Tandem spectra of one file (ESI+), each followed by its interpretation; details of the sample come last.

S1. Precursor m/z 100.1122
+++, 25-100%: 44.050 [C2H6N+ (loss of C4H8)],72.081 [C4H10N+ (loss of C2H4)],58.029,55.055 [C4H7+ (loss of C2H7N)]. ++, 5-25%: 71.929,72.937,100.113 [C6H14N+ precursor],69.034,55.933,71.954. +, 0-5%: 41.038 [C3H5+ (loss of C3H9N)],83.084 [C6H11+ (loss of NH3)],70.064,56.051,82.064,43.018,98.061.
ID: Best ion formula, uncertain: C6H14N+. The call may need more than this one scan. Confidence 0.84.
Possible structures for C6H13N [M+H]+ (probability): 0.09 CC1CCCCN1; 0.05 Cyclohexylamine, NC1CCCCC1; 0.86 none of these

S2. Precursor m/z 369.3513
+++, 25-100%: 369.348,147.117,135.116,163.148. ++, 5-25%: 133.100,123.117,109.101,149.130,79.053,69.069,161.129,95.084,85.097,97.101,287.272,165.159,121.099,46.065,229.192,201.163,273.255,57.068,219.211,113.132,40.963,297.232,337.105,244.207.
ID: Fragments with one fitting formula: 163.148 C12H19+, 147.117 C11H15+, 135.116 C10H15+, 123.117 C9H15+, 113.132 C8H17+, 109.101 C8H13+, 97.101 C7H13+, 95.084 C7H11+, 69.069 C5H9+, 46.065 C2H8N+. No confident formula. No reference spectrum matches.

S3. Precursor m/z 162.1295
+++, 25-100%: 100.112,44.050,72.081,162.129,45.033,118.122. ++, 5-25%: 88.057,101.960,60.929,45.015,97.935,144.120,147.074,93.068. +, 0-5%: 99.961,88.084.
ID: Losses from the precursor: H2O to 144.120. Fragments with one fitting formula: 100.112 C6H14N+, 72.081 C4H10N+, 44.050 C2H6N+. No confident formula. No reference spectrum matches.

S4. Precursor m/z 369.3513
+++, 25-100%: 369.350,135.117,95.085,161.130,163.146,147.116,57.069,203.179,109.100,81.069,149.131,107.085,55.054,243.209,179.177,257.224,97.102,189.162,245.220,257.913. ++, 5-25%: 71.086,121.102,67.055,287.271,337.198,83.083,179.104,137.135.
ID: Ion formula C27H45+; adduct and structure open.

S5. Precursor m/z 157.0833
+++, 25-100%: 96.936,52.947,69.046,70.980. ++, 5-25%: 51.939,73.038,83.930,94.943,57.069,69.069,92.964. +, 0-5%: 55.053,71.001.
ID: Reads as inorganic or metal-containing ion. Confidence 0.80.

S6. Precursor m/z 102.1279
+++, 25-100%: 58.065 [C3H8N+ (loss of C3H8)],74.097 [C4H12N+ (loss of C2H4)],46.066 [C2H8N+ (loss of C4H8)],102.128 [C6H16N+ precursor]. ++, 5-25%: 72.081 [C4H10N+ (loss of C2H6)],41.039 [C3H5+ (loss of C3H11N)],44.049 [C2H6N+ (loss of C4H10)],46.029. +, 0-5%: 60.066,43.055,71.952,83.953,84.935.
ID: [M+H]+ of C6H15N, probably Triethylamine, CCN(CC)CC. Likely class: Organonitrogen compounds. Confidence 0.80.
Possible structures for C6H15N [M+H]+ (probability): 0.80 Triethylamine, CCN(CC)CC; 0.20 none of these

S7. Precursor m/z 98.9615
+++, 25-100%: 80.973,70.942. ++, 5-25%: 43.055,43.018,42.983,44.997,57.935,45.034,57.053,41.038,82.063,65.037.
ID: Reads as inorganic or metal-containing ion. Confidence 0.80.

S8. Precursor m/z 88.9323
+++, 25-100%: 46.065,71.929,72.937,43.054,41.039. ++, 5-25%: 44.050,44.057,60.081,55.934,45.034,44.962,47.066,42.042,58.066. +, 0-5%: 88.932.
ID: Reads as iron adduct ion (FeHO2+). Confidence 0.97.

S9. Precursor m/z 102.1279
+++, 25-100%: 58.065 [C3H8N+ (loss of C3H8)],102.128 [C6H16N+ precursor],74.097 [C4H12N+ (loss of C2H4)],46.066 [C2H8N+ (loss of C4H8)],72.081 [C4H10N+ (loss of C2H6)]. ++, 5-25%: 44.050 [C2H6N+ (loss of C4H10)],41.038 [C3H5+ (loss of C3H11N)],46.029,57.069 [C4H9+ (loss of C2H7N)]. +, 0-5%: 73.936,57.934,74.060.
ID: [M+H]+ of C6H15N, probably Triethylamine, CCN(CC)CC. Likely class: Organonitrogen compounds. Confidence 0.80.
Possible structures for C6H15N [M+H]+ (probability): 0.80 Triethylamine, CCN(CC)CC; 0.20 none of these

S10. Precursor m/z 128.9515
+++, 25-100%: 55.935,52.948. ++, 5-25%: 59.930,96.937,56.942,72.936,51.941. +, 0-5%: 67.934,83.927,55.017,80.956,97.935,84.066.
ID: Reads as inorganic or metal-containing ion. Confidence 0.80.

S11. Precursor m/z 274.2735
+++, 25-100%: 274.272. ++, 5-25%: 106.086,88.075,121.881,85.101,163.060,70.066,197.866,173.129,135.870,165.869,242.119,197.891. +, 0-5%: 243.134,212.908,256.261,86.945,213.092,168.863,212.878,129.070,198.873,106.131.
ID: Ion C16H36NO2+, likely [M+H]+ of C16H35NO2; structure open.

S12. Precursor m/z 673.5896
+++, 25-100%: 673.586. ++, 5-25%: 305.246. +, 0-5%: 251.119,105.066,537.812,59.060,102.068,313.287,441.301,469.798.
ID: Tentatively the lipid CE 18:1 (C45H78O2, [M+Na]+). Confidence 0.66.

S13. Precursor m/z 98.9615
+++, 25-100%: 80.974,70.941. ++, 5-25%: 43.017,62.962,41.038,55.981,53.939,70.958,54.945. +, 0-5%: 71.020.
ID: Reads as inorganic or metal-containing ion. Confidence 0.80.

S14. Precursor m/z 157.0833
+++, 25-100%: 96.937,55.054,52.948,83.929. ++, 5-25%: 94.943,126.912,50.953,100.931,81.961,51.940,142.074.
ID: Reads as inorganic or metal-containing ion. Confidence 0.80.

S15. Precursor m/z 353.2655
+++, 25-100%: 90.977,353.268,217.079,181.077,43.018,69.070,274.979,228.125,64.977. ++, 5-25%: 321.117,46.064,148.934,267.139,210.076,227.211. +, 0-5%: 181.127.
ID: Fragments with one fitting formula: 69.070 C5H9+, 43.018 C2H3O+. No confident formula. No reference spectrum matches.

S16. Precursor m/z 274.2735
+++, 25-100%: 274.273 [C16H36NO2+ precursor]. ++, 5-25%: 256.262 [C16H34NO+ (loss of H2O)],71.086 [C5H11+],43.055 [C3H7+],44.051,83.049 [C5H7O+],70.065 [C4H8N+],88.977,170.862,165.874. +, 0-5%: 106.085 [C4H12NO2+],168.870,119.083,212.866,121.884,228.040,44.063,86.057,243.101.
ID: Ion formula C16H36NO2+; adduct and structure open. Confidence 0.94.
Possible structures (probability): 0.30 Palmitic acid, CCCCCCCCCCCCCCCC(=O)O as [M+NH4]+; 0.12 Lauryldiethanolamine, CCCCCCCCCCCCN(CCO)CCO as [M+H]+; 0.58 none of these

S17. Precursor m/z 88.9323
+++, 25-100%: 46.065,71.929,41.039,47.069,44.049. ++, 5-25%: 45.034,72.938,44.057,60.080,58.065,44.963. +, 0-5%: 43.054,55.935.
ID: Reads as iron adduct ion (FeHO2+). Confidence 0.97.

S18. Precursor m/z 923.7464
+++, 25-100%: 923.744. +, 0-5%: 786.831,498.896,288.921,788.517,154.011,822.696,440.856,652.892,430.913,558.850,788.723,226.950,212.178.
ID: Ion formula C57H104KO6+; adduct and structure open. This ion alone may not settle the call.

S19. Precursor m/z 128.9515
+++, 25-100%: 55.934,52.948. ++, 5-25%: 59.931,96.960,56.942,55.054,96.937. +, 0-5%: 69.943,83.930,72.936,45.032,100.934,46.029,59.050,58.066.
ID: Reads as inorganic or metal-containing ion. Confidence 0.80.

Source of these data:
Species: Homo sapiens
Instrument: 6545 Q-TOF LC/MS
Study: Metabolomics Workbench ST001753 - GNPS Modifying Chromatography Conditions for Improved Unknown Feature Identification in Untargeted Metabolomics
